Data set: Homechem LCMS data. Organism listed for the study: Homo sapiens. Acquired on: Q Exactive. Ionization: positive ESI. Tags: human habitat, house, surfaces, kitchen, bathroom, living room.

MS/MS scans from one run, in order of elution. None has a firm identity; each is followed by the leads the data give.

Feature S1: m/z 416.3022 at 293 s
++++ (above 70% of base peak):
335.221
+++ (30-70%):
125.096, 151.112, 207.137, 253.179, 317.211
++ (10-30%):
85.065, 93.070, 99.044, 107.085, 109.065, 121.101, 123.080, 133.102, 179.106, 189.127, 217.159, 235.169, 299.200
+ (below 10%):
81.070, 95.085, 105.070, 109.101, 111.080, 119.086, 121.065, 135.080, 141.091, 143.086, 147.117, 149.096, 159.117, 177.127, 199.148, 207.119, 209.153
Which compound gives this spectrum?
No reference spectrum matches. Formula: undetermined. Fragments with one fitting formula: 159.117 C12H15+, 151.112 C10H15O+, 149.096 C10H13O+, 147.117 C11H15+, 143.086 C11H11+, 141.091 C8H13O2+, 135.080 C9H11O+, 133.102 C10H13+, 125.096 C8H13O+, 123.080 C8H11O+, 121.101 C9H13+, 121.065 C8H9O+, 119.086 C9H11+, 111.080 C7H11O+, 109.101 C8H13+, 109.065 C7H9O+, 107.085 C8H11+, 105.070 C8H9+, 99.044 C5H7O2+, 95.085 C7H11+, 93.070 C7H9+, 85.065 C5H9O+, 81.070 C6H9+.

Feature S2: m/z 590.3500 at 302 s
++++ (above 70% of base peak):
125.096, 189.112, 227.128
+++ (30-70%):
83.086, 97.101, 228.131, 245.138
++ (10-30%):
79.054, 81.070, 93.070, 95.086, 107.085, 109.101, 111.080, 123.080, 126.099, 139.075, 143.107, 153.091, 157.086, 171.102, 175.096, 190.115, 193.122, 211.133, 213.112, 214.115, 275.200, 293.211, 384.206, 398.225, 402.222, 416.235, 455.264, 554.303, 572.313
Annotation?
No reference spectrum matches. Formula: undetermined. Fragments with one fitting formula: 171.102 C9H15O3+, 157.086 C8H13O3+, 143.107 C8H15O2+, 125.096 C8H13O+, 123.080 C8H11O+, 109.101 C8H13+, 107.085 C8H11+, 97.101 C7H13+, 95.086 C7H11+, 93.070 C7H9+, 83.086 C6H11+, 81.070 C6H9+, 79.054 C6H7+.

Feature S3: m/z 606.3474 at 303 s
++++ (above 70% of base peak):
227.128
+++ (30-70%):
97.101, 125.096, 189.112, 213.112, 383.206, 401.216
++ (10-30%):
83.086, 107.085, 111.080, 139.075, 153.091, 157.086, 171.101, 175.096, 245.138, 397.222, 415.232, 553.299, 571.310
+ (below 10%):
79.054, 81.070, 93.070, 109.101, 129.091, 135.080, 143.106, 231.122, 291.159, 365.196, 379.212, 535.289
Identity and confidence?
Best ion formula, uncertain: C29H52NO12+.
Assigned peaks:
- 571.310 C29H47O11+
- 553.299 C29H45O10+
- 535.289 C29H43O9+
- 415.232 C21H35O8+
- 401.216 C20H33O8+
- 397.222 C21H33O7+
- 383.206 C20H31O7+
- 245.138 C12H21O5+
- 231.122 C11H19O5+
- 227.128 C12H19O4+
- 213.112 C11H17O4+
- 189.112 C9H17O4+
- 175.096 C8H15O4+
- 171.101 C9H15O3+
- 157.086 C8H13O3+
- 153.091 C9H13O2+
- 143.106 C8H15O2+
- 139.075 C8H11O2+
- 135.080 C9H11O+
- 129.091 C7H13O2+
- 125.096 C8H13O+
- 111.080 C7H11O+
- 107.085 C8H11+
- 97.101 C7H13+
- 93.070 C7H9+
- 83.086 C6H11+
- 81.070 C6H9+
- 79.054 C6H7+

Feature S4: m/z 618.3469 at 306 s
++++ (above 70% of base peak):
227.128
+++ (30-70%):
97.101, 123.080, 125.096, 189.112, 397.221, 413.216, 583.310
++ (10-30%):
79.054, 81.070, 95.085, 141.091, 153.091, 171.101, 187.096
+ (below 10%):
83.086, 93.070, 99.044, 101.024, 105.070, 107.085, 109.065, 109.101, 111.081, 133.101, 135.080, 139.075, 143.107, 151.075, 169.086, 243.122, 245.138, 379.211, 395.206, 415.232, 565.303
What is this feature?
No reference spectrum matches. Formula candidates: C30H52NO12+ (score 0.50, explains 100%). Assuming C30H52NO12+: peaks explained: 583.310 C30H47O11+, 565.303 C30H45O10+, 415.232 C21H35O8+, 413.216 C21H33O8+, 397.221 C21H33O7+, 395.206 C21H31O7+, 379.211 C21H31O6+, 245.138 C12H21O5+, 243.122 C12H19O5+, 227.128 C12H19O4+, 189.112 C9H17O4+, 187.096 C9H15O4+, 171.101 C9H15O3+, 169.086 C9H13O3+, 153.091 C9H13O2+, 151.075 C9H11O2+, 143.107 C8H15O2+, 141.091 C8H13O2+, 139.075 C8H11O2+, 135.080 C9H11O+, 125.096 C8H13O+, 123.080 C8H11O+, 109.101 C8H13+, 107.085 C8H11+, 105.070 C8H9+, 97.101 C7H13+, 95.085 C7H11+, 93.070 C7H9+, 83.086 C6H11+, 81.070 C6H9+, 79.054 C6H7+. Mass differences fit H2O + NH3 to 583.310.

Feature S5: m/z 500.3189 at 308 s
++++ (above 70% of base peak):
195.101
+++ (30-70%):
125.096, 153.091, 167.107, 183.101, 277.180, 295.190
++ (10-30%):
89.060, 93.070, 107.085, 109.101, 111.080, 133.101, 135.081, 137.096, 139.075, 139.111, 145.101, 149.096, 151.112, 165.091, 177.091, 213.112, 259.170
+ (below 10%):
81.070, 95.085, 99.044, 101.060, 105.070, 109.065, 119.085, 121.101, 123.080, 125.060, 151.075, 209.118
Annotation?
Best ion formula, uncertain: C26H46NO8+. A better scan would help confirm this. Confidence 0.75.
Assigned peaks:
- 295.190 C17H27O4+
- 277.180 C17H25O3+
- 259.170 C17H23O2+
- 213.112 C11H17O4+
- 209.118 C12H17O3+
- 195.101 C11H15O3+
- 183.101 C10H15O3+
- 177.091 C11H13O2+
- 167.107 C10H15O2+
- 165.091 C10H13O2+
- 153.091 C9H13O2+
- 151.112 C10H15O+
- 151.075 C9H11O2+
- 149.096 C10H13O+
- 145.101 C11H13+
- 139.111 C9H15O+
- 139.075 C8H11O2+
- 137.096 C9H13O+
- 135.081 C9H11O+
- 133.101 C10H13+
- 125.096 C8H13O+
- 125.060 C7H9O2+
- 123.080 C8H11O+
- 121.101 C9H13+
- 119.085 C9H11+
- 111.080 C7H11O+
- 109.101 C8H13+
- 109.065 C7H9O+
- 107.085 C8H11+
- 105.070 C8H9+
- 101.060 C5H9O2+
- 99.044 C5H7O2+
- 95.085 C7H11+
- 93.070 C7H9+
- 89.060 C4H9O2+
- 81.070 C6H9+

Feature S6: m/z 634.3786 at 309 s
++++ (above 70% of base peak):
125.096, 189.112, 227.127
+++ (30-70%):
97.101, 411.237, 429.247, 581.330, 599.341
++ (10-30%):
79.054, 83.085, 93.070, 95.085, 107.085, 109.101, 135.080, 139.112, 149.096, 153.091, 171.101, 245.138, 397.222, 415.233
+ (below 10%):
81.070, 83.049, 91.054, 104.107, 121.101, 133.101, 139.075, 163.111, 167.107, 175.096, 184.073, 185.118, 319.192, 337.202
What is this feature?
Best ion formula, uncertain: C31H56NO12+.
Assigned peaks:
- 599.341 C31H51O11+
- 581.330 C31H49O10+
- 429.247 C22H37O8+
- 415.233 C21H35O8+
- 411.237 C22H35O7+
- 397.222 C21H33O7+
- 337.202 C19H29O5+
- 245.138 C12H21O5+
- 227.127 C12H19O4+
- 189.112 C9H17O4+
- 175.096 C8H15O4+
- 171.101 C9H15O3+
- 167.107 C10H15O2+
- 163.111 C11H15O+
- 153.091 C9H13O2+
- 149.096 C10H13O+
- 139.112 C9H15O+
- 139.075 C8H11O2+
- 135.080 C9H11O+
- 133.101 C10H13+
- 125.096 C8H13O+
- 121.101 C9H13+
- 109.101 C8H13+
- 107.085 C8H11+
- 97.101 C7H13+
- 95.085 C7H11+
- 93.070 C7H9+
- 91.054 C7H7+
- 83.085 C6H11+
- 83.049 C5H7O+
- 81.070 C6H9+
- 79.054 C6H7+

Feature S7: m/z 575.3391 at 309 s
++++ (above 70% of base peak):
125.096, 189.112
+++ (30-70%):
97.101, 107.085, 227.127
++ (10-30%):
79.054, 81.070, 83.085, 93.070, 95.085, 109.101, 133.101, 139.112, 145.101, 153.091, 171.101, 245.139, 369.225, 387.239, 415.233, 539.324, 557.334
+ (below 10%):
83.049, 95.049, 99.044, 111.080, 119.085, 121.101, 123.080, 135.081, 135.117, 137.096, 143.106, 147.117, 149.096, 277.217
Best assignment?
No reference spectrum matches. Formula: undetermined. Fragments with one fitting formula: 149.096 C10H13O+, 147.117 C11H15+, 145.101 C11H13+, 143.106 C8H15O2+, 139.112 C9H15O+, 137.096 C9H13O+, 135.117 C10H15+, 135.081 C9H11O+, 133.101 C10H13+, 125.096 C8H13O+, 123.080 C8H11O+, 121.101 C9H13+, 119.085 C9H11+, 111.080 C7H11O+, 109.101 C8H13+, 107.085 C8H11+, 97.101 C7H13+, 95.085 C7H11+, 95.049 C6H7O+, 93.070 C7H9+, 83.085 C6H11+, 83.049 C5H7O+, 81.070 C6H9+, 79.054 C6H7+.

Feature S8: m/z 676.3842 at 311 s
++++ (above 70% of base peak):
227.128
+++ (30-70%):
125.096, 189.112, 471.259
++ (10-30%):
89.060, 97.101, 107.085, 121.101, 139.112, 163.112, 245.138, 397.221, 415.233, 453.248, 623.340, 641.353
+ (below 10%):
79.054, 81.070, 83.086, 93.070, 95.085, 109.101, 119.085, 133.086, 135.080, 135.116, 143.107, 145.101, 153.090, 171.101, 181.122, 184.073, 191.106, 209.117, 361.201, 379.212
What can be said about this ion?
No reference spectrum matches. Formula: undetermined. Fragments with one fitting formula: 163.112 C11H15O+, 145.101 C11H13+, 139.112 C9H15O+, 135.116 C10H15+, 125.096 C8H13O+, 121.101 C9H13+, 107.085 C8H11+, 97.101 C7H13+, 93.070 C7H9+, 89.060 C4H9O2+, 83.086 C6H11+, 79.054 C6H7+.

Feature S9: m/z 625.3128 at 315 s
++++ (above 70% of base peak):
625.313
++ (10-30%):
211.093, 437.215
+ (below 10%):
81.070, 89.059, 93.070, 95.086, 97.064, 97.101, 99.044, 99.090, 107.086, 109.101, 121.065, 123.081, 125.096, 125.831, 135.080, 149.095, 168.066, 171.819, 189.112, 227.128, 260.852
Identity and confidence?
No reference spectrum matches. Formula: undetermined. Fragments with one fitting formula: 168.066 C8H10NO3+, 135.080 C9H11O+, 125.096 C8H13O+, 123.081 C8H11O+, 121.065 C8H9O+, 109.101 C8H13+, 107.086 C8H11+, 97.101 C7H13+, 95.086 C7H11+, 93.070 C7H9+, 89.059 C4H9O2+, 81.070 C6H9+. Possible markers: 89.059 (polyethylene glycol unit).

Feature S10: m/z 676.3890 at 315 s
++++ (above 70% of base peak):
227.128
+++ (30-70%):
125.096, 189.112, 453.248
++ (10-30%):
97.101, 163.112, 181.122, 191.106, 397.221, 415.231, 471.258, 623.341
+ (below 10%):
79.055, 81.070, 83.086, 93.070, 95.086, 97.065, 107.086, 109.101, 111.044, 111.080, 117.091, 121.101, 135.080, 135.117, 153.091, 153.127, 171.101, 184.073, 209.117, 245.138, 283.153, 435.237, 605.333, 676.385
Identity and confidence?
Best ion formula, uncertain: C33H58NO13+. Another ion of the same compound would help confirm this. Confidence 0.64.
Assigned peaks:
- 676.385 precursor
- 623.341 C33H51O11+
- 605.333 C33H49O10+
- 471.258 C24H39O9+
- 453.248 C24H37O8+
- 415.231 C21H35O8+
- 397.221 C21H33O7+
- 283.153 C15H23O5+
- 245.138 C12H21O5+
- 227.128 C12H19O4+
- 209.117 C12H17O3+
- 191.106 C12H15O2+
- 189.112 C9H17O4+
- 181.122 C11H17O2+
- 171.101 C9H15O3+
- 163.112 C11H15O+
- 153.127 C10H17O+
- 153.091 C9H13O2+
- 135.117 C10H15+
- 125.096 C8H13O+
- 111.044 C6H7O2+
- 109.101 C8H13+
- 107.086 C8H11+
- 97.101 C7H13+
- 93.070 C7H9+
- 83.086 C6H11+
- 81.070 C6H9+

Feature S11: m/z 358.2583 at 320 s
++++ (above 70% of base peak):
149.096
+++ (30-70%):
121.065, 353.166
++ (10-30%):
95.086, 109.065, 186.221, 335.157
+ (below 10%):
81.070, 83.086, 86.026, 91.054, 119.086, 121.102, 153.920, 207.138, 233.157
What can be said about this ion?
Best ion formula, uncertain: C19H36NO5+. Another ion of the same compound would help confirm this. Confidence 0.86.
Assigned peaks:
- 186.221 C12H28N+
- 149.096 C10H13O+
- 121.102 C9H13+
- 121.065 C8H9O+
- 119.086 C9H11+
- 109.065 C7H9O+
- 95.086 C7H11+
- 91.054 C7H7+
- 83.086 C6H11+
- 81.070 C6H9+

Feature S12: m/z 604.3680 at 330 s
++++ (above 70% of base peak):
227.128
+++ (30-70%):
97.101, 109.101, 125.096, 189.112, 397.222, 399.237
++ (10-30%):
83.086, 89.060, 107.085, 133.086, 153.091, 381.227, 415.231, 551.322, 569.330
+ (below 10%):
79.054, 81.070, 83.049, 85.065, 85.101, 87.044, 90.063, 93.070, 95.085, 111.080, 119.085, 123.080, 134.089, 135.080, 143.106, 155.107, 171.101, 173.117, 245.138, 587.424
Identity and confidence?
Best ion formula, uncertain: C30H54NO11+.
Assigned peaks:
- 569.330 C30H49O10+
- 551.322 C30H47O9+
- 415.231 C21H35O8+
- 399.237 C21H35O7+
- 397.222 C21H33O7+
- 381.227 C21H33O6+
- 245.138 C12H21O5+
- 227.128 C12H19O4+
- 189.112 C9H17O4+
- 173.117 C9H17O3+
- 171.101 C9H15O3+
- 155.107 C9H15O2+
- 153.091 C9H13O2+
- 143.106 C8H15O2+
- 135.080 C9H11O+
- 133.086 C6H13O3+
- 125.096 C8H13O+
- 119.085 C9H11+
- 111.080 C7H11O+
- 109.101 C8H13+
- 107.085 C8H11+
- 97.101 C7H13+
- 95.085 C7H11+
- 93.070 C7H9+
- 89.060 C4H9O2+
- 85.101 C6H13+
- 83.086 C6H11+
- 81.070 C6H9+
- 79.054 C6H7+

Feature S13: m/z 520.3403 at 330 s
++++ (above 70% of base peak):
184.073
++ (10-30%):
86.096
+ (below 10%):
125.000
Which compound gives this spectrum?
Probably LPC 18:2, C26H50NO7P, as [M+H]+. Confidence 0.79.
Assigned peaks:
- 184.073 C5H15NO4P+
- 125.000 C2H6O4P+
- 86.096 C5H12N+

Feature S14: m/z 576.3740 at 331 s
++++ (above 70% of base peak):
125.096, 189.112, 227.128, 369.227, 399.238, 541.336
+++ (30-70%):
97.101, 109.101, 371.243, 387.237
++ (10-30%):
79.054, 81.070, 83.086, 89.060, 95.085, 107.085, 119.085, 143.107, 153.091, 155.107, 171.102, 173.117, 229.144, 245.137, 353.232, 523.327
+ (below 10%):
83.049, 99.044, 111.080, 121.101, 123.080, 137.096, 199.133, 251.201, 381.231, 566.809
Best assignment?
Best ion formula, uncertain: C29H54NO10+.
Assigned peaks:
- 541.336 C29H49O9+
- 523.327 C29H47O8+
- 399.238 C21H35O7+
- 387.237 C20H35O7+
- 371.243 C20H35O6+
- 369.227 C20H33O6+
- 353.232 C20H33O5+
- 251.201 C16H27O2+
- 245.137 C12H21O5+
- 229.144 C12H21O4+
- 227.128 C12H19O4+
- 199.133 C11H19O3+
- 189.112 C9H17O4+
- 173.117 C9H17O3+
- 171.102 C9H15O3+
- 155.107 C9H15O2+
- 153.091 C9H13O2+
- 143.107 C8H15O2+
- 137.096 C9H13O+
- 125.096 C8H13O+
- 123.080 C8H11O+
- 121.101 C9H13+
- 119.085 C9H11+
- 111.080 C7H11O+
- 109.101 C8H13+
- 107.085 C8H11+
- 99.044 C5H7O2+
- 97.101 C7H13+
- 95.085 C7H11+
- 89.060 C4H9O2+
- 83.086 C6H11+
- 83.049 C5H7O+
- 81.070 C6H9+
- 79.054 C6H7+

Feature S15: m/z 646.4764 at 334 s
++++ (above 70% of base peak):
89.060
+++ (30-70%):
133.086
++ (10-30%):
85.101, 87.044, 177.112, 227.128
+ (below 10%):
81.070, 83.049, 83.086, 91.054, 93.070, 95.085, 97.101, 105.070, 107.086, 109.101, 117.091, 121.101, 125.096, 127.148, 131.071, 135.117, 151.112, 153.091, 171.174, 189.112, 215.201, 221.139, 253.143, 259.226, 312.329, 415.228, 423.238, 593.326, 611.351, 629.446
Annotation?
Tentatively CCCCCCCCCOCCOCCOCCOCCOCCOCCOCCOCCOCCOCCOCCO or a related isomer (C31H64O12, [M+NH4]+). Confidence 0.51.
Candidates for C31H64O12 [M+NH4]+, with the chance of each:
- 0.36 CCCCCCCCCOCCOCCOCCOCCOCCOCCOCCOCCOCCOCCOCCO
- 0.64 other
Assigned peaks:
- 629.446 C31H65O12+
- 259.226 C15H31O3+
- 253.143 C14H21O4+
- 227.128 C12H19O4+
- 215.201 C13H27O2+
- 189.112 C9H17O4+
- 177.112 C8H17O4+
- 151.112 C10H15O+
- 133.086 C6H13O3+
- 125.096 C8H13O+
- 117.091 C6H13O2+
- 109.101 C8H13+
- 107.086 C8H11+
- 97.101 C7H13+
- 89.060 C4H9O2+
- 87.044 C4H7O2+
- 85.101 C6H13+
- 83.086 C6H11+
- 83.049 C5H7O+

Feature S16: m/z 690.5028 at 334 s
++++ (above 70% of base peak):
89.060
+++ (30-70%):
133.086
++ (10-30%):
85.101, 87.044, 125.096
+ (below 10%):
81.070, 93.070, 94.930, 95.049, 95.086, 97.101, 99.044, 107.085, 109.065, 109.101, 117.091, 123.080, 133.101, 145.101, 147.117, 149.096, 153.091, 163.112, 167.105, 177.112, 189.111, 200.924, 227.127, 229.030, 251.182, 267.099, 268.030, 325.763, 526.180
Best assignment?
Ion C33H72NO13+, likely [M+NH4]+ of C33H68O13; structure open. A better scan would help confirm this. Confidence 0.78.
Candidates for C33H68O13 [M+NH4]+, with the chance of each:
- 0.35 CCCCCCCCCOCCOCCOCCOCCOCCOCCOCCOCCOCCOCCOCCOCCO
- 0.65 other
Assigned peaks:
- 227.127 C12H19O4+
- 189.111 C9H17O4+
- 177.112 C8H17O4+
- 163.112 C11H15O+
- 153.091 C9H13O2+
- 149.096 C10H13O+
- 147.117 C11H15+
- 133.101 C10H13+
- 133.086 C6H13O3+
- 125.096 C8H13O+
- 123.080 C8H11O+
- 117.091 C6H13O2+
- 109.101 C8H13+
- 109.065 C7H9O+
- 107.085 C8H11+
- 97.101 C7H13+
- 95.086 C7H11+
- 95.049 C6H7O+
- 93.070 C7H9+
- 89.060 C4H9O2+
- 87.044 C4H7O2+
- 85.101 C6H13+
- 81.070 C6H9+
